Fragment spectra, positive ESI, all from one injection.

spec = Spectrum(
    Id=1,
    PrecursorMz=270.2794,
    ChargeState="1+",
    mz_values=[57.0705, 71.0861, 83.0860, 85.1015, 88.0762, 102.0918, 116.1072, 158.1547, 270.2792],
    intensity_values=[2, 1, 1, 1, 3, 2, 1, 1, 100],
    assignment=["C4H9+", "C5H11+ (C12H25NO lost)", "C6H11+ (C11H25NO lost)", "C6H13+ (C11H23NO lost)", "C4H10NO+ (C13H26 lost)", "C5H12NO+ (C12H24 lost)", "C6H14NO+ (C11H22 lost)", "C9H20NO+ (C8H16 lost)", "precursor"]
)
[M+H]+ of C17H35NO; a weak lead is Heptadecanamide, CCCCCCCCCCCCCCCCC(N)=O or something close to it. Retention 289 s.
Candidates for C17H35NO [M+H]+, with the chance of each: Heptadecanamide, CCCCCCCCCCCCCCCCC(N)=O: 0.58; other: 0.42

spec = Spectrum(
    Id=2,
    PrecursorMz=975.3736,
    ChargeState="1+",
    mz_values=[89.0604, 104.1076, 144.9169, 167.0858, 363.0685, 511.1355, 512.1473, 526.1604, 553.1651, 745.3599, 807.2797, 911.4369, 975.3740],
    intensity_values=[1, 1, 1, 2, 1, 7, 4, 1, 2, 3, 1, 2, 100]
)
Small ions: 104.1076 C5H14NO+, 89.0604 C4H9O2+. No formula scored well. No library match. Retention 291 s.

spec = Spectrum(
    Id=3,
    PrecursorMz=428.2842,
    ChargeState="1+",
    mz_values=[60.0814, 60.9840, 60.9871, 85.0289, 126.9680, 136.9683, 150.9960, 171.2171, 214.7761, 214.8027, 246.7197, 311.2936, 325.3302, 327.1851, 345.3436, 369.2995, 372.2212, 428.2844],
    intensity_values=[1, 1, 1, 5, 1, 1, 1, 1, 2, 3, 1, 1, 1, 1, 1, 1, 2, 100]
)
Small ions: 85.0289 C4H5O2+, 60.0814 C3H10N+. Often a marker: 85.0289 (the acylcarnitine marker); isomers are possible. No formula scored well. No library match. Retention 291 s.

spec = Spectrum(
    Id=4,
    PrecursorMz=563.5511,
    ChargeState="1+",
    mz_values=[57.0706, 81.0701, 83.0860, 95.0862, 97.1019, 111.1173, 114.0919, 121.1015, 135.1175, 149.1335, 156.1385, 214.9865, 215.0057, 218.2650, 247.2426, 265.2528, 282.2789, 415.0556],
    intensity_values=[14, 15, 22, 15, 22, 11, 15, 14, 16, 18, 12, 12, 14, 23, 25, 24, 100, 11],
    assignment=["C4H9+", "C6H9+", "C6H11+", "C7H11+", "C7H13+", "C8H15+", "C6H12NO+", "C9H13+", "C10H15+", "C11H17+", "C9H18NO+", "", "", "", "C18H31+", "C18H33O+", "", ""]
)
The ion is C36H71N2O2+. Likely class: Fatty Acyls. Retention 295 s.

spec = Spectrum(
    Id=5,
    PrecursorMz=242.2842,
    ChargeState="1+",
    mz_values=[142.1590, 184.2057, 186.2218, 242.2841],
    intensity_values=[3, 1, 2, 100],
    assignment=["C9H20N+ (C7H16 lost)", "C12H26N+ (C4H10 lost)", "C12H28N+ (C4H8 lost)", "precursor"]
)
[M]+ of C16H36N; probably Tetrabutylammonium, CCCC[N+](CCCC)(CCCC)CCCC or a near isomer. Likely class: Organonitrogen compounds. Retention 295 s.
Candidates for C16H36N [M]+, with the chance of each: Tetrabutylammonium, CCCC[N+](CCCC)(CCCC)CCCC: 0.48; other: 0.52

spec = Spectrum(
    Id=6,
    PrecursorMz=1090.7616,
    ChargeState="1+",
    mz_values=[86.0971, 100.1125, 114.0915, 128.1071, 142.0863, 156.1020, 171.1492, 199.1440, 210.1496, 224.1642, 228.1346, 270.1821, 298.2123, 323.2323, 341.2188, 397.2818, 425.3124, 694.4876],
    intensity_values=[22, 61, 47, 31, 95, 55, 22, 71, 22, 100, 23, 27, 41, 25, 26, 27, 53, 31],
    assignment=["C5H12N+", "C6H14N+", "C6H12NO+", "C7H14NO+", "C7H12NO2+", "C8H14NO2+", "C9H19N2O+", "C10H19N2O2+", "C12H20NO2+", "C11H20N4O+•", "C10H18N3O3+", "C13H24N3O3+", "", "C14H27N8O+", "", "", "", ""]
)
Ion C55H100N11O11+, likely [M+H]+ of C55H99N11O11; structure open. Retention 299 s.
Candidates for C55H99N11O11 [M+H]+, with the chance of each: CCC1NC(=O)CN(C)C(=O)C(C(C)C)N(C)C(=O)C(CC(C)C)N(C)C(=O)C(CC(C)C)N(C)C(=O)C(C)NC(=O)C(C)NC(=O)C(CC(C)C)N(C)C(=O)C(C(C)C)NC(=O)C(CC(C)C)N(C)C(=O)CN(C)C1=O: 0.17; other: 0.83

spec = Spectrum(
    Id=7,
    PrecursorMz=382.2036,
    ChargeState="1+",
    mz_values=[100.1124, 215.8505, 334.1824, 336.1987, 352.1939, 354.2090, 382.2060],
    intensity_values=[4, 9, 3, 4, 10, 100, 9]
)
Losses from the precursor: CO to 354.2090, CH2O to 352.1939. No formula scored well. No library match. Retention 301 s.

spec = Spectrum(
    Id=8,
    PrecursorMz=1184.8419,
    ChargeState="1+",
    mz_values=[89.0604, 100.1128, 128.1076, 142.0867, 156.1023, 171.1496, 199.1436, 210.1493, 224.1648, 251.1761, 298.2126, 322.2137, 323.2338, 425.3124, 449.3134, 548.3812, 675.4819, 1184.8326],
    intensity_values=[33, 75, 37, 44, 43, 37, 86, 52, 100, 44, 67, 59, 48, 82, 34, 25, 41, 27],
    assignment=["", "C6H14N+", "C7H14NO+", "C7H12NO2+", "C8H14NO2+", "C9H19N2O+", "", "C12H20NO2+", "C13H22NO2+", "C14H23N2O2+", "C15H28N3O3+", "C17H28N3O3+", "C18H31N2O3+", "", "", "", "", "precursor"]
)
[M+H]+ of C62H109N11O11; a weak lead is CC=CCC(C)C=C1C(=O)NC(CC)C(=O)N(C)CC(=O)N(C)C(CC(C)C)C(=O)NC(C(C)C)C(=O)N(C)C(CC(C)C)C(=O)NC(C)C(=O)NC(C)C(=O)N(C)C(CC(C)C)C(=O)N(C)C(CC(C)C)C(=O)N(C)C(C(C)C)C(=O)N1C or something close to it. Retention 302 s.
Candidates, with the chance of each: CC=CCC(C)C=C1C(=O)NC(CC)C(=O)N(C)CC(=O)N(C)C(CC(C)C)C(=O)NC(C(C)C)C(=O)N(C)C(CC(C)C)C(=O)NC(C)C(=O)NC(C)C(=O)N(C)C(CC(C)C)C(=O)N(C)C(CC(C)C)C(=O)N(C)C(C(C)C)C(=O)N1C as [M+H]+: 0.21; CC=CCC(C)C1CC(C)C2C(=O)N(C)C1C(=O)NC(CC)C(=O)N(C)CC(=O)N(C)C(CC(C)C)C(=O)NC(C(C)C)C(=O)N(C)C(CC(C)C)C(=O)NC(C)C(=O)NC(C)C(=O)N(C)C(CC(C)C)C(=O)N(C)C(CC(C)C)C(=O)N2C as [M+H]+: 0.05; Isocyclosporin A, CC=CCC(C)C1OC(=O)C(C(C)C)N(C)C(=O)C(CC(C)C)N(C)C(=O)C(CC(C)C)N(C)C(=O)C(C)NC(=O)C(C)NC(=O)C(CC(C)C)N(C)C(=O)C(C(C)C)NC(=O)C(CC(C)C)N(C)C(=O)CN(C)C(=O)C(CC)NC(=O)C1NC as [M+H-H2O]+: 0.03; other: 0.71

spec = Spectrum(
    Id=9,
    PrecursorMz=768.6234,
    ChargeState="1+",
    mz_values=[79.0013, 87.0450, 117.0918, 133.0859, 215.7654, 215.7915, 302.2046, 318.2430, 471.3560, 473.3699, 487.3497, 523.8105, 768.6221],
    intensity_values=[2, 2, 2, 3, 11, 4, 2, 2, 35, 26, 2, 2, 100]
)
Small ions: 117.0918 C6H13O2+, 87.0450 C4H7O2+. No formula scored well. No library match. Retention 302 s.

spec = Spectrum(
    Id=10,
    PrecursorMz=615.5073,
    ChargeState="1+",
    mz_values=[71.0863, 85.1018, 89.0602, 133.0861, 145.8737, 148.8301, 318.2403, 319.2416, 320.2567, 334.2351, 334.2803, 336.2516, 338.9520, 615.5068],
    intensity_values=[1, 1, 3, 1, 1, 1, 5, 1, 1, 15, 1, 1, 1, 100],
    assignment=["C5H11+", "", "", "", "", "", "C18H33NNaO2+", "", "C18H35NNaO2+", "C18H33NNaO3+", "", "C18H35NNaO3+", "", "precursor"]
)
Best ion formula, uncertain: C36H68N2NaO4+. Retention 304 s.
Candidates for C36H68N2O4 [M+Na]+, with the chance of each: CCCCCCCCC=CCCCCCCCC(=O)NOONC(=O)CCCCCCCC=CCCCCCCCC (in silico): 0.16; other: 0.84

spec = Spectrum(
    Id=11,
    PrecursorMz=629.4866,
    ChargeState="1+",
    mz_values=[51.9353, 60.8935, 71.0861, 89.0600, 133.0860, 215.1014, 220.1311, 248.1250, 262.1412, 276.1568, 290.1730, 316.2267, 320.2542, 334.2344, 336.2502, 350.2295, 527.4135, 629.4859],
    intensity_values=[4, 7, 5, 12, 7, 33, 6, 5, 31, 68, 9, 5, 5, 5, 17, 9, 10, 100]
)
Small ions: 89.0600 C4H9O2+, 71.0861 C5H11+. Often a marker: 89.0600 (polyethylene glycol unit); isomers are possible. No formula scored well. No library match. Retention 305 s.

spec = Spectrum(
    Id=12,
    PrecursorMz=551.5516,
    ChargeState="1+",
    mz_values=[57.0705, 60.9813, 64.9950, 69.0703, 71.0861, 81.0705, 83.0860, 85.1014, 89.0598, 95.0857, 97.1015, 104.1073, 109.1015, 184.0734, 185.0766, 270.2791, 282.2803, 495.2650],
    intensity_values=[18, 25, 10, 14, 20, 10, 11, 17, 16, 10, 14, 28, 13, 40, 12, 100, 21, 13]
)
Small ions: 109.1015 C8H13+, 104.1073 C5H14NO+, 97.1015 C7H13+, 95.0857 C7H11+, 89.0598 C4H9O2+, 85.1014 C6H13+, 83.0860 C6H11+, 81.0705 C6H9+, 71.0861 C5H11+, 69.0703 C5H9+, 57.0705 C4H9+. Often a marker: 104.1073 (choline), 89.0598 (polyethylene glycol unit); isomers are possible. No formula scored well. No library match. Retention 305 s.

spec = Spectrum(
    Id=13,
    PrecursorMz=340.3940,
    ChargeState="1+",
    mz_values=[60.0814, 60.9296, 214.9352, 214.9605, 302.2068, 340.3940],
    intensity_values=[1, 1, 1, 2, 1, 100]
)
Best ion formula, uncertain: C23H50N+. A better scan would help confirm this. Retention 306 s.

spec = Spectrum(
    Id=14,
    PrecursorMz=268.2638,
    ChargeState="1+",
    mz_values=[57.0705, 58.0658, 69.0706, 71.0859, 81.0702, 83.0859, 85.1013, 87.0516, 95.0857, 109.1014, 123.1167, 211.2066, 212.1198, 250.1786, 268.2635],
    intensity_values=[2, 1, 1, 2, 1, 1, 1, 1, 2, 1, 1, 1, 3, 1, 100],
    assignment=["C4H9+", "C3H8N+", "C5H9+ (C12H25NO lost)", "C5H11+ (C12H23NO lost)", "C6H9+ (C11H25NO lost)", "C6H11+ (C11H23NO lost)", "C6H13+ (C11H21NO lost)", "", "C7H11+ (C10H23NO lost)", "C8H13+ (C9H21NO lost)", "C9H15+ (C8H19NO lost)", "C14H27O+ (C3H7N lost)", "", "", "precursor"]
)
The ion is C17H34NO+. Retention 309 s.

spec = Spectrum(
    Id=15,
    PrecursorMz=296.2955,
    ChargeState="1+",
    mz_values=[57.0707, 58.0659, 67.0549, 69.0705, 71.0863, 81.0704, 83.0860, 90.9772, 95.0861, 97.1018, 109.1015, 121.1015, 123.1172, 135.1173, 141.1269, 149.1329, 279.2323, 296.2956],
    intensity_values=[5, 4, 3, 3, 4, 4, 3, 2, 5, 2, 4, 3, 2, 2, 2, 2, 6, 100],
    assignment=["C4H9+", "C3H8N+", "C5H7+", "C5H9+", "C5H11+", "C6H9+", "C6H11+", "", "C7H11+", "C7H13+ (C12H25NO lost)", "C8H13+ (C11H25NO lost)", "C9H13+ (C10H25NO lost)", "C9H15+ (C10H23NO lost)", "C10H15+ (C9H23NO lost)", "", "C11H17+ (C8H21NO lost)", "", "precursor"]
)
The ion is C19H38NO+. Retention 310 s.

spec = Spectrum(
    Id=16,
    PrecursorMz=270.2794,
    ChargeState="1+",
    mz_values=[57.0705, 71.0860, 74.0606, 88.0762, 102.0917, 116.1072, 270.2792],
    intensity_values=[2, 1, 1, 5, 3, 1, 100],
    assignment=["C4H9+", "C5H11+ (C12H25NO lost)", "C3H8NO+ (C14H28 lost)", "C4H10NO+ (C13H26 lost)", "C5H12NO+ (C12H24 lost)", "C6H14NO+ (C11H22 lost)", "precursor"]
)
[M+H]+ of C17H35NO; a weak lead is Heptadecanamide, CCCCCCCCCCCCCCCCC(N)=O or something close to it. Retention 313 s.
Candidates for C17H35NO [M+H]+, with the chance of each: Heptadecanamide, CCCCCCCCCCCCCCCCC(N)=O: 0.59; other: 0.41

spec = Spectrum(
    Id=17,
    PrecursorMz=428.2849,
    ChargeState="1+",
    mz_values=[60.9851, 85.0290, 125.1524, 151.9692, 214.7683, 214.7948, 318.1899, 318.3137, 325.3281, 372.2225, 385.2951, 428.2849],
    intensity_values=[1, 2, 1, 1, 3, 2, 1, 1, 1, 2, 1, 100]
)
Losses from the precursor: C4H8 to 372.2225. Small ions: 85.0290 C4H5O2+. No formula scored well. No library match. Retention 314 s.

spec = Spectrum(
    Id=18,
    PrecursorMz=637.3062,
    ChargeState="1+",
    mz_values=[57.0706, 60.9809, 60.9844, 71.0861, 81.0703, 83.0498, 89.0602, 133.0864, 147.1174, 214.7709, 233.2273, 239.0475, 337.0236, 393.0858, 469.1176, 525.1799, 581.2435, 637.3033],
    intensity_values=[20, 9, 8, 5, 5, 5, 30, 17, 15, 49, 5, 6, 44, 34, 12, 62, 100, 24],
    assignment=["C4H9+", "", "", "C5H11+", "C6H9+", "C5H7O+", "", "", "C11H15+", "", "C17H29+", "C11H12O4P+", "C11H15O8P2+", "", "C21H27O8P2+ (C12H24 lost)", "C25H35O8P2+ (C8H16 lost)", "C29H43O8P2+ (C4H8 lost)", "precursor"]
)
Tentatively CC(C)(C)c1ccc(OP2(=O)OCC3(CO2)COP(=O)(Oc2ccc(C(C)(C)C)cc2C(C)(C)C)OC3)c(C(C)(C)C)c1 (C33H50O8P2, [M+H]+). A better scan would help confirm this. Retention 314 s.
Candidates for C33H50O8P2 [M+H]+, with the chance of each: CC(C)(C)c1ccc(OP2(=O)OCC3(CO2)COP(=O)(Oc2ccc(C(C)(C)C)cc2C(C)(C)C)OC3)c(C(C)(C)C)c1: 0.60; other: 0.40

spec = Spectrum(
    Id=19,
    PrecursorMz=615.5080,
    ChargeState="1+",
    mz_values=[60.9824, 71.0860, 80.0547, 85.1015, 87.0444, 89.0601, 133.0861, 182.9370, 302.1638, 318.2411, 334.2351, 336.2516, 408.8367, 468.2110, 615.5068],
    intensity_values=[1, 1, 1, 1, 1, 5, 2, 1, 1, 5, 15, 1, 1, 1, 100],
    assignment=["", "C5H11+", "", "C6H13+", "C4H7O2+", "", "", "", "", "C18H33NNaO2+", "C18H33NNaO3+", "C18H35NNaO3+", "", "", "precursor"]
)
Best ion formula, uncertain: C36H68N2NaO4+. Retention 315 s.
Candidates for C36H68N2O4 [M+Na]+, with the chance of each: CCCCCCCCC=CCCCCCCCC(=O)NOONC(=O)CCCCCCCC=CCCCCCCCC (in silico): 0.16; other: 0.84

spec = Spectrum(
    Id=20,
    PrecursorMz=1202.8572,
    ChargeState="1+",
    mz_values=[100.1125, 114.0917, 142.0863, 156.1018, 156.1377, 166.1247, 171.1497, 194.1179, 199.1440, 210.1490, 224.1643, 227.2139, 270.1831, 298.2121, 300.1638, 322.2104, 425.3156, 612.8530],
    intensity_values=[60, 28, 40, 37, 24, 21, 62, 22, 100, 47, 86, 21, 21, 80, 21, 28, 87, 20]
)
Small ions: 171.1497 C9H19N2O+, 114.0917 C6H12NO+, 100.1125 C6H14N+. No formula scored well. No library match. Retention 315 s.

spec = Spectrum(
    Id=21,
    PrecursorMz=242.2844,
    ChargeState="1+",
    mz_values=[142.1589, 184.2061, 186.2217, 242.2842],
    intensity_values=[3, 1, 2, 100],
    assignment=["C9H20N+ (C7H16 lost)", "C12H26N+ (C4H10 lost)", "C12H28N+ (C4H8 lost)", "precursor"]
)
[M]+ of C16H36N; probably Tetrabutylammonium, CCCC[N+](CCCC)(CCCC)CCCC or a near isomer. Likely class: Organonitrogen compounds. Retention 318 s.
Candidates for C16H36N [M]+, with the chance of each: Tetrabutylammonium, CCCC[N+](CCCC)(CCCC)CCCC: 0.48; other: 0.52

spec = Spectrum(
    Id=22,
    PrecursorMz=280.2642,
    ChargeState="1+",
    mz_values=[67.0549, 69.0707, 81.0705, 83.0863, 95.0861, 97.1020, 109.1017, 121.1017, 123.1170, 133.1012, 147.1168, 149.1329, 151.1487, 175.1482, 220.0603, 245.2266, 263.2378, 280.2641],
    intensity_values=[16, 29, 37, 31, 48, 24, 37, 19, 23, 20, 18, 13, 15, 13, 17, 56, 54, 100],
    assignment=["C5H7+", "C5H9+", "C6H9+ (C12H25NO lost)", "C6H11+ (C12H23NO lost)", "C7H11+ (C11H23NO lost)", "C7H13+ (C11H21NO lost)", "C8H13+ (C10H21NO lost)", "C9H13+ (C9H21NO lost)", "C9H15+ (C9H19NO lost)", "C10H13+ (C8H21NO lost)", "C11H15+ (C7H19NO lost)", "C11H17+ (C7H17NO lost)", "C11H19+ (C7H15NO lost)", "", "", "C18H29+ (H2O + NH3 lost)", "C18H31O+ (NH3 lost)", "precursor"]
)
The ion is C18H34NO+. Likely class: Fatty Acyls. Retention 321 s.

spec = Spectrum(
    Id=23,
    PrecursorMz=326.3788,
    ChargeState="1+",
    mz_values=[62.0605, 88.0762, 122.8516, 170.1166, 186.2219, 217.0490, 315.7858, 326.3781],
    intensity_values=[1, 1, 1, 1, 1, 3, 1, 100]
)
Best ion formula, uncertain: C22H48N+. Retention 323 s.

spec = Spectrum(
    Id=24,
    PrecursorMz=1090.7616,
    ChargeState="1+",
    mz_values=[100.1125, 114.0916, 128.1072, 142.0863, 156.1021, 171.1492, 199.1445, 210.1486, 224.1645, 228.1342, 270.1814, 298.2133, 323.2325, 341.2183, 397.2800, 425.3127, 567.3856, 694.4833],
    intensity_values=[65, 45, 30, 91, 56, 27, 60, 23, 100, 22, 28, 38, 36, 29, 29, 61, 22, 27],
    assignment=["C6H14N+", "C6H12NO+", "C7H14NO+", "C7H12NO2+", "C8H14NO2+", "C9H19N2O+", "C10H19N2O2+", "C10H18N4O+•", "C13H22NO2+", "", "C13H24N3O3+", "C15H28N3O3+", "", "", "", "", "", ""]
)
Ion C55H100N11O11+, likely [M+H]+ of C55H99N11O11; structure open. Retention 324 s.
Candidates for C55H99N11O11 [M+H]+, with the chance of each: CCC1NC(=O)CN(C)C(=O)C(C(C)C)N(C)C(=O)C(CC(C)C)N(C)C(=O)C(CC(C)C)N(C)C(=O)C(C)NC(=O)C(C)NC(=O)C(CC(C)C)N(C)C(=O)C(C(C)C)NC(=O)C(CC(C)C)N(C)C(=O)CN(C)C1=O: 0.17; other: 0.83

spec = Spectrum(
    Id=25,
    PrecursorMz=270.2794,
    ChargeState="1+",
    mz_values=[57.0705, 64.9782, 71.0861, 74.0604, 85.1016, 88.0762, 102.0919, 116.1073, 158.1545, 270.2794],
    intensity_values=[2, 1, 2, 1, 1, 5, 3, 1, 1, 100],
    assignment=["C4H9+", "", "C5H11+ (C12H25NO lost)", "C3H8NO+ (C14H28 lost)", "C6H13+ (C11H23NO lost)", "C4H10NO+ (C13H26 lost)", "C5H12NO+ (C12H24 lost)", "C6H14NO+ (C11H22 lost)", "C9H20NO+ (C8H16 lost)", "precursor"]
)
[M+H]+ of C17H35NO; a weak lead is Heptadecanamide, CCCCCCCCCCCCCCCCC(N)=O or something close to it. Retention 324 s.
Candidates for C17H35NO [M+H]+, with the chance of each: Heptadecanamide, CCCCCCCCCCCCCCCCC(N)=O: 0.58; other: 0.42

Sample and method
Source: Mus musculus
Mass spectrometer: Thermo Q Exactive HF-X Orbitrap
Preparation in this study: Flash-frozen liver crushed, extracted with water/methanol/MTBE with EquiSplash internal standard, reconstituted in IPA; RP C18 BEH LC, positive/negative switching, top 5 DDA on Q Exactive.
Sample: method: reversed phase C18 lipidomics, positive/negative switching; material: liver; genotype: p53 K316P mutant; strain: C57BL/6J; extract: water/methanol/MTBE liquid-liquid partition
Data set: p53 K316P mutation results in increased liver triglyceride levels and increased rates of de novo lipogenesis.
Accession: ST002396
